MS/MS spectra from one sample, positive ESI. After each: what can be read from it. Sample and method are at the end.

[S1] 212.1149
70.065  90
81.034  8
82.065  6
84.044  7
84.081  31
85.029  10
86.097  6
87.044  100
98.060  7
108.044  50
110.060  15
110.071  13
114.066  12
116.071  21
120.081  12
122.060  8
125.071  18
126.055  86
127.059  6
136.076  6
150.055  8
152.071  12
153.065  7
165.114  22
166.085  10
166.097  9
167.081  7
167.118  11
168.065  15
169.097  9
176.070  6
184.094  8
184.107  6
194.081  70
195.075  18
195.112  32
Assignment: Fragments with one fitting formula: 166.097 C8H12N3O+, 136.076 C8H10NO+, 120.081 C8H10N+, 86.097 C5H12N+, 84.081 C5H10N+, 82.065 C5H8N+, 70.065 C4H8N+. Possible markers: 84.081 (lysine or pipecolate immonium), 70.065 (proline immonium). Tentative formulas, best first: C8H14N5O2+ (93% of fragment height). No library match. Retention time: 0.4 min.

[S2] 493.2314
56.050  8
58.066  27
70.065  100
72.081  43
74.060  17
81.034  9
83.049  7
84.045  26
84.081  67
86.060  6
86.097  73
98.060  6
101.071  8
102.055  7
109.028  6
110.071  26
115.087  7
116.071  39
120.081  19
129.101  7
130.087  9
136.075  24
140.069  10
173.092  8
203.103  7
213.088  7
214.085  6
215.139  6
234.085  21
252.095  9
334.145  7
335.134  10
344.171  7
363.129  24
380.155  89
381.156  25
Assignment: Fragments with one fitting formula: 120.081 C8H10N+, 116.071 C5H10NO2+, 115.087 C5H11N2O+, 102.055 C4H8NO2+, 101.071 C4H9N2O+, 86.097 C5H12N+, 86.060 C4H8NO+, 84.081 C5H10N+, 84.045 C4H6NO+, 74.060 C3H8NO+, 72.081 C4H10N+, 70.065 C4H8N+, 58.066 C3H8N+, 56.050 C3H6N+. Possible markers: 120.081 (phenylalanine immonium), 86.097 (leucine or isoleucine immonium), 84.081 (lysine or pipecolate immonium). No formula scored well. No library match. Retention time: 1.7 min.

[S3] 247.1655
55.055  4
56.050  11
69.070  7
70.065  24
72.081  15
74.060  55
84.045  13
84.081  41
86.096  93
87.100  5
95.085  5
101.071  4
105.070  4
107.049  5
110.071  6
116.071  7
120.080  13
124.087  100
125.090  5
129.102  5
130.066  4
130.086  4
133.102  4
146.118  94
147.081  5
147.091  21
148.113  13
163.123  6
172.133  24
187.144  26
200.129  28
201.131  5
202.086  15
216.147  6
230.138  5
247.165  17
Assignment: The ion at 124.087 would be the monomer if this is a proton-bound dimer. Mass differences fit C2H4O2 to 187.144, C2H5NO2 to 172.133. Fragments with one fitting formula: 116.071 C5H10NO2+, 86.096 C5H12N+, 84.081 C5H10N+, 84.045 C4H6NO+, 74.060 C3H8NO+, 72.081 C4H10N+, 70.065 C4H8N+, 69.070 C5H9+, 56.050 C3H6N+. Possible markers: 86.096 (leucine or isoleucine immonium), 84.081 (lysine or pipecolate immonium), 70.065 (proline immonium). No formula scored well. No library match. Retention time: 1.9 min.

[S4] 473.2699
60.045  4
70.065  33 C4H8N+
72.081  28 C4H10N+
74.060  4 C3H8NO+
84.045  11 C4H6NO+
84.081  29 C5H10N+
86.097  100 C5H12N+
87.044  3
87.056  10 C3H7N2O+
87.100  3
88.039  3
102.055  3
110.071  9 C5H8N3+
116.071  18 C5H10NO2+
120.081  9 C8H10N+
129.103  8 C6H13N2O+
130.086  4 C6H12NO2+
132.102  4
136.076  12 C8H10NO+
143.118  3
147.113  4 C6H15N2O2+
151.039  3
156.077  4
159.113  12 C7H15N2O2+
171.114  3
180.077  3
184.072  9 C7H10N3O3+
187.108  3
195.040  5 C8H7N2O4+
200.139  3
201.123  4
212.066  12 C8H10N3O4+
229.094  32 C8H13N4O4+
230.097  3
313.117  7
342.178  8 C14H24N5O5+ (C6H13NO2 lost)
Assignment: Likely formula C20H36N6O7 ([M+H]+, ion C20H37N6O7+). Retention time: 2.1 min.

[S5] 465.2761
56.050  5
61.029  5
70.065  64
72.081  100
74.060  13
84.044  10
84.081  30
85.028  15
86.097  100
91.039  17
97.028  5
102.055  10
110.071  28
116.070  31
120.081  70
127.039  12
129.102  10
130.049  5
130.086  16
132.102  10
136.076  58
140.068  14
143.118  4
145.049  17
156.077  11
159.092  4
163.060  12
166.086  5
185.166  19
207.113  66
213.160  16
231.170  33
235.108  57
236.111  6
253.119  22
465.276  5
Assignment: Fragments with one fitting formula: 120.081 C8H10N+, 116.070 C5H10NO2+, 102.055 C4H8NO2+, 91.039 C3H7O3+, 86.097 C5H12N+, 85.028 C4H5O2+, 84.081 C5H10N+, 84.044 C4H6NO+, 74.060 C3H8NO+, 72.081 C4H10N+, 70.065 C4H8N+, 56.050 C3H6N+. Possible markers: 120.081 (phenylalanine immonium), 86.097 (leucine or isoleucine immonium), 84.081 (lysine or pipecolate immonium). No formula scored well. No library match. Retention time: 2.4 min.

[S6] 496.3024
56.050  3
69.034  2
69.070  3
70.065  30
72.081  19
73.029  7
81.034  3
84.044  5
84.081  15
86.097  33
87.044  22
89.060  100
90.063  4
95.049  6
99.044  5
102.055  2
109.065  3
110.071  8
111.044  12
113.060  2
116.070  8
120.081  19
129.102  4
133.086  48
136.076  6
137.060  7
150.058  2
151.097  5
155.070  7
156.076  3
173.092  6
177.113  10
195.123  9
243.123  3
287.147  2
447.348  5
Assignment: Fragments with one fitting formula: 136.076 C8H10NO+, 120.081 C8H10N+, 116.070 C5H10NO2+, 89.060 C4H9O2+, 87.044 C4H7O2+, 86.097 C5H12N+, 84.081 C5H10N+, 84.044 C4H6NO+, 73.029 C3H5O2+, 72.081 C4H10N+, 70.065 C4H8N+. Possible markers: 120.081 (phenylalanine immonium), 89.060 (polyethylene glycol unit), 86.097 (leucine or isoleucine immonium). Tentative formulas, best first: C23H47NO8P+ (93% of fragment height). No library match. Retention time: 2.7 min.

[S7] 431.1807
70.065  95 C4H8N+
72.081  16 C4H10N+
81.033  5 C5H5O+
81.070  5 C6H9+
84.081  24 C5H10N+
86.060  5 C4H8NO+
86.097  100 C5H12N+
87.100  5
89.060  4 C4H9O2+
93.070  4
95.086  5 C7H11+
99.080  4 C6H11O+
109.065  4
110.072  4
116.071  5 C5H10NO2+
120.081  10 C8H10N+
121.101  4
133.101  5
149.097  4
178.086  20 C10H12NO2+
180.102  11 C10H14NO2+
188.070  23 C11H10NO2+
192.102  41 C11H14NO2+
199.181  32
205.097  11 C11H13N2O2+
210.113  78 C11H16NO3+
211.116  9
220.096  18 C12H14NO3+
227.175  11
238.107  57 C12H16NO4+ (C10H11NO3 lost)
263.139  31 C14H19N2O3+ (C8H8O4 lost)
264.143  4
266.101  20 C13H16NO5+ (C9H11NO2 lost)
267.106  4
403.187  31 C21H27N2O6+ (CO lost)
413.249  4
Assignment: Ion formula probably C22H27N2O7+. Retention time: 2.8 min.

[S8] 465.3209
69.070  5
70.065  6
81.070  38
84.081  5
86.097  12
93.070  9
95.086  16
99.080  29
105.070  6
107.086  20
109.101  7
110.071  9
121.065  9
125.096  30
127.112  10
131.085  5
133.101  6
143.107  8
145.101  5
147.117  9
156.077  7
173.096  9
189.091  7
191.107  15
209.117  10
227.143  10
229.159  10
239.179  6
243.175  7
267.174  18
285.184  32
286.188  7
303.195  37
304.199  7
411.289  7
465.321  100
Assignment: Mass differences fit 3 H2O to 411.289. Fragments with one fitting formula: 147.117 C11H15+, 145.101 C11H13+, 131.085 C10H11+, 109.101 C8H13+, 107.086 C8H11+, 105.070 C8H9+, 95.086 C7H11+, 93.070 C7H9+, 86.097 C5H12N+, 84.081 C5H10N+, 81.070 C6H9+, 70.065 C4H8N+, 69.070 C5H9+. Possible markers: 86.097 (leucine or isoleucine immonium), 70.065 (proline immonium). No formula scored well. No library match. Retention time: 2.8 min.

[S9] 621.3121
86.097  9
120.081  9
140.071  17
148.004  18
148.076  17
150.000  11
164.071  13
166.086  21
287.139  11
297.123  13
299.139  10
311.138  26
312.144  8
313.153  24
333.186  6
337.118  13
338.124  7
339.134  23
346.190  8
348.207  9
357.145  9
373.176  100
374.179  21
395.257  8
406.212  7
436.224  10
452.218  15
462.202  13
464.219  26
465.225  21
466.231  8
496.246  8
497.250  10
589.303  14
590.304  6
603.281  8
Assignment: Fragments with one fitting formula: 120.081 C8H10N+, 86.097 C5H12N+. No formula scored well. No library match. Retention time: 3.2 min.

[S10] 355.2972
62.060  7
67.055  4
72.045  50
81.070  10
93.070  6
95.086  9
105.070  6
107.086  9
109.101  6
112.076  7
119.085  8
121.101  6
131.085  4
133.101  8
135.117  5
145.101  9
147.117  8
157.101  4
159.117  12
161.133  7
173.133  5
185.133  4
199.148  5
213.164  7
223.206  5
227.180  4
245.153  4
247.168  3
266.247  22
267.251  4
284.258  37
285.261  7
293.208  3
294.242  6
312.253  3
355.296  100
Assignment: Fragments with one fitting formula: 161.133 C12H17+, 147.117 C11H15+, 145.101 C11H13+, 135.117 C10H15+, 131.085 C10H11+, 119.085 C9H11+, 109.101 C8H13+, 107.086 C8H11+, 105.070 C8H9+, 95.086 C7H11+, 93.070 C7H9+, 81.070 C6H9+, 72.045 C3H6NO+, 67.055 C5H7+, 62.060 C2H8NO+. Tentative formulas, best first: C20H39N2O3+ (92% of fragment height). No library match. Retention time: 4.3 min.

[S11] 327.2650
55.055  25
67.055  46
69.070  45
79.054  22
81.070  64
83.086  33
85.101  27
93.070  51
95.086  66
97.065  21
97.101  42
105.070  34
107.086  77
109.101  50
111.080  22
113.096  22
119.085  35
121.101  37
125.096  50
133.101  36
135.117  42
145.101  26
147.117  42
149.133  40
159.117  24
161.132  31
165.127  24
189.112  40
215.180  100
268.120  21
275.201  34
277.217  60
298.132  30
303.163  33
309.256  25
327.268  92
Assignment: Mass differences fit H2O to 309.256. Fragments with one fitting formula: 161.132 C12H17+, 149.133 C11H17+, 147.117 C11H15+, 135.117 C10H15+, 119.085 C9H11+, 109.101 C8H13+, 107.086 C8H11+, 105.070 C8H9+, 97.101 C7H13+, 95.086 C7H11+, 93.070 C7H9+, 85.101 C6H13+, 83.086 C6H11+, 81.070 C6H9+, 79.054 C6H7+, 69.070 C5H9+, 67.055 C5H7+, 55.055 C4H7+. No formula scored well. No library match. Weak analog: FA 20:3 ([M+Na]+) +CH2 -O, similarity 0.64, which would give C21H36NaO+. Retention time: 4.5 min.

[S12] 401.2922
57.070  22 C4H9+
59.061  10
67.055  34 C5H7+
69.070  25 C5H9+
81.070  89 C6H9+
83.086  24 C6H11+
87.044  53 C4H7O2+
93.070  35 C7H9+
95.086  100 C7H11+
97.101  29 C7H13+
105.070  22 C8H9+
107.086  39 C8H11+
109.101  68 C8H13+
119.085  13 C9H11+
121.101  43
123.117  44 C9H15+
131.086  20 C10H11+
133.061  34
133.101  32
135.117  32 C10H15+
137.133  22 C10H17+
145.102  19 C11H13+
147.117  29 C11H15+
149.096  25 C10H13O+
149.133  29 C11H17+
159.117  12 C12H15+
161.132  37 C12H17+
163.148  10 C12H19+
175.148  11 C13H19+
187.148  10 C14H19+
201.163  19 C15H21+
261.221  11
279.232  69 C18H31O2+ (C4H10O4 lost)
280.234  21
341.273  11
359.285  66
Assignment: Ion formula probably C22H41O6+. Retention time: 4.9 min.

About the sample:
Source: Mus musculus
Instrument: Q Exactive
Preparation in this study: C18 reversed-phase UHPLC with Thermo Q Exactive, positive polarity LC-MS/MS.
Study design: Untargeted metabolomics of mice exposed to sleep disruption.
Run details: treatment: sleep disruption (group not specified); method: C18 reversed-phase UHPLC, positive mode, Q Exactive; strain: C57BL/6N
Dataset: ONR MouseStudy
Tags: Sleep disruption
